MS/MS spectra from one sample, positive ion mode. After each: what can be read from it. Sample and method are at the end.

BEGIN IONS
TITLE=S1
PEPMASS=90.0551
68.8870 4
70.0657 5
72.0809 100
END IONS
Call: Tentative composition C3H8NO2+. Some main peaks are unassigned, so the spectrum may be mixed. Eluted at 11.7 min. CE 30.

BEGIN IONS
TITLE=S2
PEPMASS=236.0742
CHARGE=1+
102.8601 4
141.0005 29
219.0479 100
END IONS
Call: Precursor loses NH3 to 219.0479. Tentative composition C12H14NO2S+. Eluted at 11.7 min. CE 30.

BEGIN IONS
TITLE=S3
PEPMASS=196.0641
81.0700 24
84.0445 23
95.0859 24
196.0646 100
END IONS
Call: C6H14NO4S+; most likely C6H13NO4S as [M+H]+. No structure assigned. A better scan would help confirm this. The spectrum may be mixed. Eluted at 11.7 min. CE 30.
Structure candidates for C6H13NO4S [M+H]+, most likely first: 10% MES, O=S(=O)(O)CCN1CCOCC1; 90% none of these

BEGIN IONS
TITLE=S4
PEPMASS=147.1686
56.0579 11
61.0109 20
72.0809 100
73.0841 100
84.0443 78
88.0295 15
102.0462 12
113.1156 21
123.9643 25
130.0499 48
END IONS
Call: The ion is C7H20N3+. The selected precursor is its M+1 isotope peak. The spectrum may be mixed. Eluted at 11.7 min. CE 30.

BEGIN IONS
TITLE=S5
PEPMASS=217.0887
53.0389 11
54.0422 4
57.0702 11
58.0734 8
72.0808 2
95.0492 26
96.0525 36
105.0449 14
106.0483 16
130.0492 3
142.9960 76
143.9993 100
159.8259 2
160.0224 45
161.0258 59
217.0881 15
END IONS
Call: Probably not a sample metabolite as such: magnesium adduct ion, MgC4H16N3O4Na+. Eluted at 11.7 min. CE 30.

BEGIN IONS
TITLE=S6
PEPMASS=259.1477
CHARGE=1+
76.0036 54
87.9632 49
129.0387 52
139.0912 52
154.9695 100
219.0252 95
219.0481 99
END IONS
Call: Likely inorganic or metal-containing ion. A better scan would help confirm this. Eluted at 11.7 min. CE 30.

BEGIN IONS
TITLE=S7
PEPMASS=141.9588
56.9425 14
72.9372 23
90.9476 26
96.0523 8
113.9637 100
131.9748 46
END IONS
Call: Likely inorganic or metal-containing ion. Eluted at 11.7 min. CE 30.

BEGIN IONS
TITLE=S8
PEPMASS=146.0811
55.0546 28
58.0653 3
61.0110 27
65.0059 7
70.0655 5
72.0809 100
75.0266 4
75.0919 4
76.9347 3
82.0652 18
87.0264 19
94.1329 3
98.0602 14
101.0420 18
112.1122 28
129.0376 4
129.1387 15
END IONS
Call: Precursor loses C2H2O3 to 72.0809. C6H12NO3+; most likely C6H11NO3 as [M+H]+. No structure assigned. Likely class: Carboxylic acids and derivatives. A better scan would help confirm this. The spectrum may be mixed. Eluted at 11.7 min. CE 30.
Structure candidates for C6H11NO3 [M+H]+, most likely first: 6% 2-formamido-3-methylbutanoic acid, CC(C)C(NC=O)C(=O)O; 4% 3-amino-4-methyl-2-oxopentanoic acid, CC(C)C(N)C(=O)C(=O)O; 4% N-Isobutyrylglycine, CC(C)C(=O)NCC(=O)O; 86% none of these

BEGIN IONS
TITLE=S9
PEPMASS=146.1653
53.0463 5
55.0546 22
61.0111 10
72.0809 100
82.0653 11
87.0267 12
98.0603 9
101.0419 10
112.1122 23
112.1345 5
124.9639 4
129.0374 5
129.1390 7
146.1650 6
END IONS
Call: Tentatively spermidine, NCCCCNCCCN (C7H19N3, [M+H]+). Likely class: Organonitrogen compounds. The spectrum may be mixed. Eluted at 11.7 min. CE 30.
Structure candidates for C7H19N3 [M+H]+, most likely first: 70% spermidine, NCCCCNCCCN; 30% none of these

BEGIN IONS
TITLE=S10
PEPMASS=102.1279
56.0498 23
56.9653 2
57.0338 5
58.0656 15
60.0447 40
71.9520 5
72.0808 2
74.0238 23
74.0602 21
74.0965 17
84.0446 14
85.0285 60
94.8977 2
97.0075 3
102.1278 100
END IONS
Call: Main product ions: 74.0965 C4H12N+, 58.0656 C3H8N+. The ion is C6H16N+. The spectrum may be mixed. Eluted at 11.7 min. CE 30.

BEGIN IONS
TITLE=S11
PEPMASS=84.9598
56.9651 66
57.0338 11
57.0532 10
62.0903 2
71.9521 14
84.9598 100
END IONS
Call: Likely inorganic or metal-containing ion. Eluted at 11.7 min. CE 30.

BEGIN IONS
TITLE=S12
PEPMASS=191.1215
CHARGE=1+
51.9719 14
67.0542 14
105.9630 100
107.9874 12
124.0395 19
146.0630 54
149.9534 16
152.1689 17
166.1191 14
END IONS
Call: Likely inorganic or metal-containing ion. A better scan would help confirm this. Eluted at 11.7 min. CE 30.

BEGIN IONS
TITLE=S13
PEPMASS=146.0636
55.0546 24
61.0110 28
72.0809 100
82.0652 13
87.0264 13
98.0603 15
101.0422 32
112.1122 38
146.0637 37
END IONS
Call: Precursor loses CH3NO to 101.0422, CH4S to 98.0603. C6H12NOS+; most likely C6H11NOS as [M+H]+. No structure assigned. Likely class: Sulfoxides. Eluted at 11.7 min. CE 30.
Structure candidates for C6H11NOS [M+H]+, most likely first: 54% 5-methylsulfinylpentyl nitrile, C[S+]([O-])CCCCC#N; 46% none of these

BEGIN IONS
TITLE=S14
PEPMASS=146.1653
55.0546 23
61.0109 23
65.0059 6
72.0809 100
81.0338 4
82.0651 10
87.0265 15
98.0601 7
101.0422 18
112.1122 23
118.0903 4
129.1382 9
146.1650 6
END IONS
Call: Tentatively spermidine, NCCCCNCCCN (C7H19N3, [M+H]+). Likely class: Organonitrogen compounds. The spectrum may be mixed. Eluted at 11.7 min. CE 30.
Structure candidates for C7H19N3 [M+H]+, most likely first: 70% spermidine, NCCCCNCCCN; 30% none of these

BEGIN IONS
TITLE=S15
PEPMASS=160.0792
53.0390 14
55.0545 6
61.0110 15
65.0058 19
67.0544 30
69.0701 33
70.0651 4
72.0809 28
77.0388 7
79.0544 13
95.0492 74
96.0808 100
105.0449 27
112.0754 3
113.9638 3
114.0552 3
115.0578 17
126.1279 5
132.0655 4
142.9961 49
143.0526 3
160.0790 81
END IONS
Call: Precursor loses CH3NO to 115.0578. Tentatively 6-methylsulfinylhexanenitrile, C[S+]([O-])CCCCCC#N (C7H13NOS, [M+H]+). Eluted at 11.7 min. CE 30.
Structure candidates for C7H13NOS [M+H]+, most likely first: 51% 6-methylsulfinylhexanenitrile, C[S+]([O-])CCCCCC#N; 7% 6-(methylthio)hexanenitrile oxide, CSCCCCCC#[N+][O-]; 42% none of these

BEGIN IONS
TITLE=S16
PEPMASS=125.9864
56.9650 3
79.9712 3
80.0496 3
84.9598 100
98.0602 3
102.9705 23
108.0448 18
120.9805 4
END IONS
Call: Probably not a sample metabolite as such: calcium adduct ion, CaC3H4NO2+. Eluted at 11.7 min. CE 30.

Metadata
Organism: Arabidopsis thaliana
Mass spectrometer: Thermo Q Exactive HF hybrid Orbitrap
Method: HILIC amide, positive mode
Material: plant tissue
Study: Arabidopsis Nit1 knockout metabolomics
Repository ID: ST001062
